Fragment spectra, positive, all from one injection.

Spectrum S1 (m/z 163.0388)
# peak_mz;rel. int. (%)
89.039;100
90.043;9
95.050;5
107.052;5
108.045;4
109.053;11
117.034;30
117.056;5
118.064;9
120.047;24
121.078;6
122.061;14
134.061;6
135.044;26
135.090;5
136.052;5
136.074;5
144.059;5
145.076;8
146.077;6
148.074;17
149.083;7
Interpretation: Ion formula C9H7O3+; adduct and structure open. (p = 1.00). Eluted at 0.7 min.
Candidates, with the chance of each: 20% Caffeic acid, O=C(O)C=Cc1ccc(O)c(O)c1 as [M+H-H2O]+ | 4% 4-oxatricyclo[5.2.1.02,6]deca-2(6),8-diene-3,5-dione, O=C1OC(=O)C2=C1C1C=CC2C1 as [M+H]+ | 76% other
Annotated peaks: m/z 135.044 C8H7O2+ | m/z 117.034 C8H5O+ | m/z 89.039 C7H5+

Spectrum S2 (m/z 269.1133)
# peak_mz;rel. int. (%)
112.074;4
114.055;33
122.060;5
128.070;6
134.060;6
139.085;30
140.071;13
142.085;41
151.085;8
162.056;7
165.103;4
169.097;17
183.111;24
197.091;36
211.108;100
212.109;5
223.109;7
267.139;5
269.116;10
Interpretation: Tentative composition C12H17N2O5+. (p = 0.69). Eluted at 0.5 min.
Annotated peaks: m/z 269.116 C12H17N2O5+ (precursor) | m/z 211.108 C10H15N2O3+ | m/z 197.091 C9H13N2O3+ | m/z 169.097 C8H13N2O2+ | m/z 165.103 C9H13N2O+ | m/z 142.085 C7H12NO2+ | m/z 140.071 C7H10NO2+ | m/z 134.060 C8H8NO+ | m/z 128.070 C6H10NO2+ | m/z 122.060 C7H8NO+ | m/z 114.055 C5H8NO2+

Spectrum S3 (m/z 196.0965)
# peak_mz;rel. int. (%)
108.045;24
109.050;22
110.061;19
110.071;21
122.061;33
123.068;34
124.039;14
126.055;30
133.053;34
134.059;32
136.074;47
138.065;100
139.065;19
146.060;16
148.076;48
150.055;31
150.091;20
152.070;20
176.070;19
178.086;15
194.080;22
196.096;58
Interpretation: Tentative composition C10H14NO3+. (p = 0.50). Eluted at 0.4 min.
Annotated peaks: m/z 196.096 C10H14NO3+ (precursor) | m/z 178.086 C10H12NO2+ | m/z 152.070 C8H10NO2+ | m/z 150.091 C9H12NO+ | m/z 150.055 C8H8NO2+ | m/z 148.076 C9H10NO+ | m/z 146.060 C9H8NO+ | m/z 136.074 C8H10NO+ | m/z 133.053 C8H7NO+• | m/z 126.055 C6H8NO2+ | m/z 124.039 C6H6NO2+ | m/z 123.068 C7H9NO+• | m/z 108.045 C6H6NO+

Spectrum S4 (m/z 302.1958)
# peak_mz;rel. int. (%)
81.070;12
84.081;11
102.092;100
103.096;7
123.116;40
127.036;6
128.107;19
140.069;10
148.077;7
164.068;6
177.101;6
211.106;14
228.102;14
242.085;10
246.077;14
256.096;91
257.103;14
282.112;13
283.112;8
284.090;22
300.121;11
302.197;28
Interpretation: Tentative composition C15H28NO5+. Eluted at 0.8 min.

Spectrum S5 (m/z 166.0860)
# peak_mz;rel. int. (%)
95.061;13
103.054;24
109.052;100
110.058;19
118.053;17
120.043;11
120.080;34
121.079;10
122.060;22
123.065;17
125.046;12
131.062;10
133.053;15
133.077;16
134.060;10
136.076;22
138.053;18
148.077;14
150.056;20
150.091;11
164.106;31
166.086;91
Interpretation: C9H12NO2+; most likely C9H11NO2 as [M+H]+. No structure assigned. (p = 0.81). Eluted at 0.5 min.
Annotated peaks: m/z 166.086 C9H12NO2+ (precursor) | m/z 150.056 C8H8NO2+ | m/z 136.076 C8H10NO+ | m/z 134.060 C8H8NO+ | m/z 122.060 C7H8NO+ | m/z 120.080 C8H10N+ | m/z 109.052 C6H7NO+• | m/z 103.054 C8H7+

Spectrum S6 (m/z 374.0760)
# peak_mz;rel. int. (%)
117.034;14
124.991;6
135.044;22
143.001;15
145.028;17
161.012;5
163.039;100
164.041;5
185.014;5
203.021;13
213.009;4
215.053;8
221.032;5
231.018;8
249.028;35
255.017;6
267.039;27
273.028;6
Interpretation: No formula scored well. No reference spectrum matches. Eluted at 1.6 min.

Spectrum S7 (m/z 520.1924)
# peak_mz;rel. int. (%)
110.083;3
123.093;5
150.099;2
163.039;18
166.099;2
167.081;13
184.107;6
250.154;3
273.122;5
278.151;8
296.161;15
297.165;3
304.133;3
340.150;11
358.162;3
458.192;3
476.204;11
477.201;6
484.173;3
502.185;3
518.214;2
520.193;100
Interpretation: Tentative composition C24H30N3O10+. (p = 0.60). Eluted at 1.5 min.
Annotated peaks: m/z 520.193 C24H30N3O10+ (precursor) | m/z 476.204 C23H30N3O8+ | m/z 458.192 C23H28N3O7+ | m/z 340.150 C15H22N3O6+ | m/z 304.133 C20H18NO2+ | m/z 296.161 C14H22N3O4+ | m/z 278.151 C16H22O4+• | m/z 273.122 C15H17N2O3+ | m/z 250.154 C13H20N3O2+ | m/z 184.107 C8H14N3O2+ | m/z 167.081 C8H11N2O2+ | m/z 166.099 C10H14O2+• | m/z 163.039 C9H7O3+

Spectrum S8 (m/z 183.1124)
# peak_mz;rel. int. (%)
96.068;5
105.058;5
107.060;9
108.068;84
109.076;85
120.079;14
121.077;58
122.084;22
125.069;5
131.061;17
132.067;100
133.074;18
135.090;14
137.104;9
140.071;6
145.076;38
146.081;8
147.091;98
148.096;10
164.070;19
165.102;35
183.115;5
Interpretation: C9H15N2O2+; most likely C9H14N2O2 as [M+H]+. No structure assigned. Likely class: Diazines. This scan alone may not settle the call. (p = 0.85). Eluted at 0.9 min.
Candidates for C9H14N2O2 [M+H]+, with the chance of each: 5% Cc1cnc(C)c(CC(O)CO)n1 (in silico) | 4% Cc1cnc(CC(O)CO)c(C)n1 (in silico) | 3% 3-(5,6-dimethylpyrazin-2-yl)propane-1,2-diol, Cc1ncc(CC(O)CO)nc1C (in silico) | 88% other
Annotated peaks: m/z 165.102 C9H13N2O+ | m/z 147.091 C9H11N2+ | m/z 132.067 C8H8N2+• | m/z 131.061 C8H7N2+ | m/z 122.084 C7H10N2+• | m/z 121.077 C7H9N2+ | m/z 109.076 C6H9N2+ | m/z 108.068 C6H8N2+• | m/z 107.060 C6H7N2+

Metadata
Source given for the study: food metagenome
Instrument: maXis
Study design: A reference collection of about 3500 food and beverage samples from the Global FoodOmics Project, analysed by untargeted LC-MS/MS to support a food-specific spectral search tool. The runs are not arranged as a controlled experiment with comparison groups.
Sample metadata: extract: ethanol; method: C18 RP-UHPLC, Bruker maXis Impact Q-TOF, positive mode LC-MS/MS; material: food and beverage
Dataset: Global Foodomics dataset 3500
MassIVE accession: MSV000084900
